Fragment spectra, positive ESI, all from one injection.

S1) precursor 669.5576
133.0959;15,
145.0993;13,
147.1185;30,
161.1353;27,
189.1648;25 "C14H21+",
243.2117;16 "C18H27+",
255.2126;17 "C19H27+",
264.2754;13,
273.2489;17,
279.0896;18,
282.2810;18,
287.2789;13,
301.2142;49,
301.2248;18,
301.2975;18,
303.2433;18,
318.2965;14,
319.2937;14,
367.3357;75 "C27H43+",
369.3532;406 "C27H45+",
370.3573;61,
371.3561;15,
413.3758;16,
634.5751;26,
651.6455;238,
651.6793;40,
652.5950;13,
669.5587;1000 "precursor"
ID: Ion formula probably C47H73O2+. A better scan would help confirm this. Confidence 0.72. Eluted at 8.8 min.
Possible structures for C47H72O2 [M+H]+ (probability): 0.16 CC(C=CC1=C(C)CCCC1(C)C)=CC=CC(C)=CC(=O)OC1CCC2(C)C(=CCC3C2CCC2(C)C(C(C)CCCC(C)C)CCC32)C1; 0.07 CC(C=CC1=C(C)CCCC1(C)C)=CC=CC(C)=CC(=O)OC1CCC2(C)C(=CCC3C4CC(C(C)CCCC(C)C)CC4(C)CCC32)C1; 0.77 none of these

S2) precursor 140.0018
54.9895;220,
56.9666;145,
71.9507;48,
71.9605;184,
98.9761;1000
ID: Reads as inorganic or metal-containing ion. Confidence 0.80. Eluted at 18.1 min.

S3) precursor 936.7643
573.4835;89,
575.4988;181,
599.5018;245 "C39H67O4+",
601.5172;210 "C39H69O4+",
619.4678;25,
621.4847;74 "C41H65O4+",
623.5055;21,
645.4858;61,
883.7188;30,
901.7255;916 "C59H97O6+",
918.7520;23,
919.7218;38,
936.7543;1000
ID: Ion formula probably C59H102NO7+. Eluted at 8.9 min.

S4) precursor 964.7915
291.2120;17,
309.2214;54 "C22H29O+",
339.2883;23,
601.5162;55 "C39H69O4+",
603.5320;664 "C39H71O4+",
615.4964;21,
625.5166;24,
627.5333;60 "C41H71O4+",
645.4897;29,
647.5035;95 "C43H67O4+",
649.5049;17,
665.5100;28,
911.7364;16,
929.7573;739 "C61H101O6+",
947.7676;107 "C61H103O7+",
964.7943;1000 "precursor"
ID: Ion formula probably C61H106NO7+. Eluted at 9.5 min.

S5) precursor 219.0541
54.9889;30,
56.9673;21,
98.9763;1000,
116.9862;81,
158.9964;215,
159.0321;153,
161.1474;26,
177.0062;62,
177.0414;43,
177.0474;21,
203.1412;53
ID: Reads as metal adduct ion. Confidence 0.60. Eluted at 18.1 min.

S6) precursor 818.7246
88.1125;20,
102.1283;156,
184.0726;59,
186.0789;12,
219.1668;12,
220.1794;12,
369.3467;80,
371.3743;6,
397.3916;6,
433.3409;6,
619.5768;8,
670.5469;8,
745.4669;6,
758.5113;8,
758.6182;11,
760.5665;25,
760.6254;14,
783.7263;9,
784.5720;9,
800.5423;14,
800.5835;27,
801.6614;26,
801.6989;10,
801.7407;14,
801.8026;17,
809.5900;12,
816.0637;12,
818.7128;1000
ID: Low-mass fragments fit 102.1283 C6H16N+, 88.1125 C5H14N+. Eluted at 9.6 min.

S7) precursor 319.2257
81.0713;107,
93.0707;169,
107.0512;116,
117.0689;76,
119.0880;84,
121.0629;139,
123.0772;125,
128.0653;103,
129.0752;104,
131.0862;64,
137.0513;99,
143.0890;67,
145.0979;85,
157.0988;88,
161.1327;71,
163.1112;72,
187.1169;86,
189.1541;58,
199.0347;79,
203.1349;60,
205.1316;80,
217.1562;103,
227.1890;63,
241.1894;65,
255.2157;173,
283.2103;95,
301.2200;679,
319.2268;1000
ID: Composition C20H31O3+; not identified further. Some main peaks are unassigned, so the spectrum may be mixed. Eluted at 8.8 min.

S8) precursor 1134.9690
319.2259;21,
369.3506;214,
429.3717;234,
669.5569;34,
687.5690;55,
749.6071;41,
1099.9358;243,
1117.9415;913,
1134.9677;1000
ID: Losses from the precursor: NH3 to 1117.9415, H2O + NH3 to 1099.9358. Eluted at 12.3 min.

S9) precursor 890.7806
263.2389;9,
277.2166;12,
279.2291;8,
313.2701;10,
337.2731;9,
451.3781;12,
467.3719;20 "C28H51O5+",
475.3788;8,
491.3694;17,
545.4606;17 "C35H61O4+",
571.4662;26,
573.4856;25 "C37H65O4+",
575.5019;216 "C37H67O4+",
577.5157;145 "C37H69O4+",
579.5312;47 "C37H71O4+",
589.4800;67 "C37H65O5+",
591.4960;203 "C37H67O5+",
593.5110;108 "C37H69O5+",
599.5024;60,
601.5128;12,
603.5280;30,
617.5119;329 "C39H69O5+",
619.5284;14 "C39H71O5+",
731.6237;10,
837.7238;9,
855.7396;115 "C55H99O6+",
873.7484;318,
890.7742;1000 "precursor"
ID: Ion formula probably C55H104NO7+. Eluted at 9.7 min.

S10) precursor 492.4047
60.0831;27,
102.1285;1000 "C6H16N+",
363.1820;67,
419.2172;34,
419.2310;31,
475.3019;127,
492.4029;413 "precursor"
ID: Ion formula probably C30H54NO4+. A better scan would help confirm this. Confidence 0.71. Eluted at 8.9 min.

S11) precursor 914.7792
261.2206;23,
575.5016;24,
576.5048;32,
577.5091;37,
597.4858;159 "C39H65O4+",
599.5017;91 "C39H67O4+",
601.5163;105 "C39H69O4+",
861.7259;51,
879.7383;1000 "C57H99O6+",
914.7761;253 "precursor"
ID: Ion formula probably C57H104NO7+. Eluted at 9.2 min.

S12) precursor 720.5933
161.1319;22,
243.2102;22,
317.2108;63,
335.2211;106,
369.3514;1000,
685.5486;22,
703.5625;153 "C45H76NaO4+",
720.5892;176 "precursor"
ID: Ion formula probably C45H79NNaO4+. Another ion of the same compound would help confirm this. Confidence 0.76. Eluted at 8.8 min.

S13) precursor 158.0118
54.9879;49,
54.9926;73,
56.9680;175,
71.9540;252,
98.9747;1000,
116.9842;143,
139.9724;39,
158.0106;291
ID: Reads as inorganic or metal-containing ion. Confidence 0.80. Eluted at 11.8 min.

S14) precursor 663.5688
135.1171;24,
147.1170;33,
149.1340;22,
161.1320;39,
175.1482;25,
233.2260;20,
243.2083;27,
259.2432;20,
277.2176;69 "C18H29O2+",
295.2261;147 "C18H31O3+",
367.3391;23,
368.1908;20,
369.3514;1000 "C27H45+",
477.4428;47 "C35H57+",
549.4603;21,
645.5529;58,
663.5695;879 "precursor"
ID: C45H75O3+; most likely C45H74O3 as [M+H]+. No structure assigned. Confidence 0.98. Eluted at 8.6 min.
Possible structures for C45H74O3 [M+H]+ (probability): 0.14 CCCCCc1oc(CCCCCCC(=O)OC2CCC3(C)C(=CCC4C3CCC3(C)C(C(C)CCCC(C)C)CCC43)C2)c(C)c1C; 0.86 none of these

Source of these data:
Method: reversed phase LC-QTOF
Run type: pooled QC
Project: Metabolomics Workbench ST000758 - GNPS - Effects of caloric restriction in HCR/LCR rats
